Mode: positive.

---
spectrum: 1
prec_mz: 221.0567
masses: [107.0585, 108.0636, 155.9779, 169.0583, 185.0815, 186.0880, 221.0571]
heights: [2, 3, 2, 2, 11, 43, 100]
Ion C10H10ClN4+, likely [M+H]+ of C10H9ClN4; structure open. A better scan would help confirm this. Eluted at 1.3 min.
Annotated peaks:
m/z 185.0815 C10H9N4+
m/z 221.0571 C10H10ClN4+ (precursor)
Structure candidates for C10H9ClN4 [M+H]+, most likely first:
4-N-(6-chloropyridazin-3-yl)benzene-1,4-diamine, Nc1ccc(Nc2ccc(Cl)nn2)cc1 (23%)
4-N-(5-chloropyrimidin-2-yl)benzene-1,4-diamine, Nc1ccc(Nc2ncc(Cl)cn2)cc1 (3%)
Nc1ccc(Nc2nccc(Cl)n2)cc1 (in silico) (3%)
none of these (71%)

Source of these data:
Mass spectrometer: maXis 4G
Run type: blank
Project: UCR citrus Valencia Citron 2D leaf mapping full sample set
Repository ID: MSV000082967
